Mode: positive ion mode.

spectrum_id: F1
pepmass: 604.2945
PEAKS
116.0703  15 = C5H10NO2+
136.0755  33 = C8H10NO+
137.0739  7
169.1343  62 = C9H17N2O+
181.1040  7
197.1314  66 = C15H17+
199.0743  9 = C13H11O2+
201.1211  9
209.0939  10
211.1403  8 = C6H19N4O4+
217.1205  8
227.1038  100 = C10H15N2O4+
228.1100  12
233.1293  86 = C13H17N2O2+
244.1254  12 = C5H18N5O6+
245.1140  16 = C10H17N2O5+
261.1243  82
262.1278  17
265.1237  11 = C18H17O2+
314.1709  8 = C14H24N3O5+
326.1672  81
342.1852  14
342.7931  8
360.1894  63
361.1819  9
362.1942  9
372.1667  8
387.3237  8
441.2357  24
442.2455  9 = C23H32N5O4+
461.2350  24 = C23H33N4O6+
472.2159  8 = C23H30N5O6+
489.2295  47 = C24H33N4O7+
490.2391  18
491.2377  11 = C25H35N2O8+
604.2950  29 = C29H42N5O9+ precursor
Call: Likely beta-casochemotide-1, CC(C)C(NC(=O)C1CCCN1C(=O)C(N)Cc1ccc(O)cc1)C(=O)NC(CCC(=O)O)C(=O)N1CCCC1C(=O)O or a close isomer (C29H41N5O9, [M+H]+). Likely class: Polypeptides. Estimated probability 0.72. It comes off at 2.2 min.
Chance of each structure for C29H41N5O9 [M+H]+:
beta-casochemotide-1, CC(C)C(NC(=O)C1CCCN1C(=O)C(N)Cc1ccc(O)cc1)C(=O)NC(CCC(=O)O)C(=O)N1CCCC1C(=O)O, p=72%
not listed, p=28%

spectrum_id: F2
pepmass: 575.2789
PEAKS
70.0654  6 = C4H8N+
116.0728  4
120.0825  21 = C8H10N+
149.1031  4 = C4H13N4O2+
153.0991  5
154.1578  4 = C10H20N+
195.1089  11 = C5H15N4O4+
198.1205  20
211.1532  6
213.1134  7
216.1020  14 = C13H14NO2+
217.1324  69 = C13H17N2O+
218.1295  9 = C12H16N3O+
223.1553  5
226.1188  24 = C10H16N3O3+
229.1257  5
230.1138  8 = C9H16N3O4+
231.0983  4
234.1071  7 = C8H16N3O5+
235.1114  5 = C17H15O+
244.1222  7 = C5H18N5O6+
245.1265  56
246.1275  14
247.1248  6 = C17H15N2+
269.1054  6
314.1611  11
323.1692  10
326.2146  10
331.1618  62
342.1776  11
406.2279  4
428.2105  100
429.2146  22
442.2330  5
470.2353  6 = C24H32N5O5+
540.6288  5
Call: Likely NC(=O)CCC(NC(=O)C1CCCN1C(=O)C1CCCN1C(=O)C(N)Cc1ccccc1)C(=O)NC(CO)C(=O)O or a close isomer (C27H38N6O8, [M+H]+). Likely class: Polypeptides. Estimated probability 0.75. It comes off at 2.3 min.
Chance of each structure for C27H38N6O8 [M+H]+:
NC(=O)CCC(NC(=O)C1CCCN1C(=O)C1CCCN1C(=O)C(N)Cc1ccccc1)C(=O)NC(CO)C(=O)O, p=75%
not listed, p=25%

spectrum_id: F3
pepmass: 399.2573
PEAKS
70.0629  9
72.0779  6
104.0537  7
110.0948  8 = C7H12N+
116.0728  7
125.0794  9
134.0753  9
143.1167  7 = C7H15N2O+
147.1172  10 = C11H15+
151.0475  7
156.0790  10 = C11H10N+
169.0709  8 = C6H9N4O2+
175.1095  10 = C7H15N2O3+
176.0470  7
184.0782  7
207.1222  9
210.1051  8
213.1187  6 = C5H17N4O5+
217.1295  11 = C8H17N4O3+
221.1019  7
224.0786  9
226.1539  7 = C11H20N3O2+
227.1424  7 = C16H19O+
228.1137  6
229.1522  100 = C11H21N2O3+
234.0914  11
235.0785  7
237.1256  7
244.1656  21 = C11H22N3O3+
250.1082  7
252.0980  7
262.1450  7
279.0884  8
284.1391  7
303.1631  7 = C12H23N4O5+ (loss of C7H12)
377.1911  10
Call: Tentative composition C19H35N4O5+. A better scan would help confirm this. Estimated probability 0.78. It comes off at 2.3 min.
Chance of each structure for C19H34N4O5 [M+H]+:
CCC(C)C(NC(=O)C1CCCN1C(=O)C(NC(=O)C(C)N)C(C)C)C(=O)O, p=15%
not listed, p=85%

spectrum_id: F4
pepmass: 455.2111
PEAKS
70.0672  9
84.0417  7
102.0542  11 = C4H8NO2+
112.0834  3
157.0760  3
167.0807  9 = C8H11N2O2+
168.0874  3
169.1279  8
170.1431  3
195.0744  8
198.0769  3
211.1412  4
213.0900  12 = C14H13O2+
214.8624  3
215.1376  100 = C10H19N2O3+
216.1423  24
217.1332  3
228.0655  4 = C13H10NO3+
230.1108  3
234.1314  4
241.0798  6
243.1262  6 = C13H15N4O+
245.1144  5
253.1212  4
287.1430  3
292.1671  4 = C15H22N3O3+
307.1158  3
341.1657  4 = C11H25N4O8+
342.1602  4
350.1487  3
358.1944  4
360.1793  3
376.0653  4
391.1965  3
392.1931  4
410.0760  3
Call: Likely formula C20H30N4O8 ([M+H]+, ion C20H31N4O8+). A better scan would help confirm this. Estimated probability 0.81. It comes off at 2.0 min.
Chance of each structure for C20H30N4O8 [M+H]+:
CC(C)C(NC(=O)C1CCCN1C(=O)C(CCC(=O)O)NC(=O)C1CCC(=O)N1)C(=O)O (in silico), p=16%
not listed, p=84%

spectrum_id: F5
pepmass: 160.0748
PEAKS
77.0374  3 = C6H5+ (loss of C4H5NO)
91.0540  4 = C7H7+ (loss of C3H3NO)
95.0442  4
103.0548  2 = C8H7+ (loss of C2H3NO)
105.0422  4
115.0586  1
116.0548  2
117.0555  10
118.0604  8
119.0455  2
128.0481  2 = C9H6N+ (loss of CH4O)
130.0669  7 = C9H8N+ (loss of CH2O)
131.0736  2
132.0742  2
142.0663  2 = C10H8N+ (loss of H2O)
143.0633  3
160.0765  100 = C10H10NO+ precursor
Call: Likely formula C10H9NO ([M+H]+, ion C10H10NO+). A better scan would help confirm this. Estimated probability 0.74. It comes off at 2.0 min.
Chance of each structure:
Hydroxymethylquinoline, Cc1cc(O)c2ccccc2n1 as [M+H]+, p=32%
Echinopsine, C[n+]1ccc(O)c2ccccc21 as [M+H]+, p=8%
not listed, p=60%

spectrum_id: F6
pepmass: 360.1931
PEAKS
70.0633  11 = C4H8N+
98.0568  2
104.0525  8 = C4H10NS+
125.0666  2
153.1006  2
183.1460  5
201.1069  2
229.1549  100 = C11H21N2O3+
230.1600  10
312.1945  2
Call: Likely formula C16H29N3O4S ([M+H]+, ion C16H30N3O4S+). Estimated probability 0.90. It comes off at 2.3 min.
Chance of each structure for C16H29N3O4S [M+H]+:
Met-Pro-Ile, CCC(C)C(NC(=O)C1CCCN1C(=O)C(N)CCSC)C(=O)O, p=26%
Met-Pro-Leu, CSCCC(N)C(=O)N1CCCC1C(=O)NC(CC(C)C)C(=O)O, p=21%
not listed, p=53%

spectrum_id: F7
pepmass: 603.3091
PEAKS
136.0768  5 = C8H10NO+
147.0737  10
169.1358  14
197.1252  18 = C5H17N4O4+
198.1286  7
217.0845  3
227.1028  7
233.1276  6 = C13H17N2O2+
234.1217  3
244.1284  100 = C10H18N3O4+
244.2355  2
245.1355  11
246.1336  3
261.1227  8 = C14H17N2O3+
262.1207  3
342.1708  2
358.1743  2
360.1908  3
361.1945  3
407.1879  11
408.1913  5
450.2311  2
489.2248  3
504.2495  5 = C24H34N5O7+ (loss of C5H9NO)
603.3008  11
Call: Likely CC(C)C(N)C(=O)N1CCCC1C(=O)NC(Cc1ccc(O)cc1)C(=O)N1CCCC1C(=O)NC(CCC(N)=O)C(=O)O or a close isomer (C29H42N6O8, [M+H]+). Likely class: Polypeptides. Estimated probability 0.76. It comes off at 2.0 min.
Chance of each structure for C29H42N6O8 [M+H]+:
CC(C)C(N)C(=O)N1CCCC1C(=O)NC(Cc1ccc(O)cc1)C(=O)N1CCCC1C(=O)NC(CCC(N)=O)C(=O)O, p=76%
not listed, p=24%

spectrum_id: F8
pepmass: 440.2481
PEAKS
70.0629  19
86.0965  7 = C5H12N+
98.0189  7
131.8410  13
143.0480  7 = C10H7O+
155.0772  9
160.0538  8
166.1263  8
167.0777  10
169.1303  7
171.0773  19 = C7H11N2O3+
181.0895  8
183.1469  31
184.1070  10 = C8H14N3O2+
195.0798  11 = C14H11O+
196.0603  14
197.0944  7
211.1462  10
212.1026  100 = C9H14N3O3+
213.0834  24 = C4H13N4O6+
227.0953  7 = C12H11N4O+
229.1522  47 = C11H21N2O3+
230.1077  25
239.1470  6 = C10H23O6+
255.1027  6
268.1129  8
271.1798  7 = C17H23N2O+
307.1295  7 = C15H19N2O5+
310.1405  14
325.1883  7 = C15H25N4O4+
326.1686  13 = C15H24N3O5+
327.1662  28 = C14H23N4O5+
328.1673  8
330.1766  7 = C13H24N5O5+
343.2379  9
391.1840  8
Call: Likely formula C20H33N5O6 ([M+H]+, ion C20H34N5O6+). A better scan would help confirm this. Estimated probability 0.74. It comes off at 2.0 min.

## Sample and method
Organism: Pseudomonas aeruginosa
Instrument: microTOF LC
Extract: ethyl acetate/methanol
Strain: PA14
Genotype: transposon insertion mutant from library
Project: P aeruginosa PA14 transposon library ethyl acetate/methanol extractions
Keywords: proteomics
Accession: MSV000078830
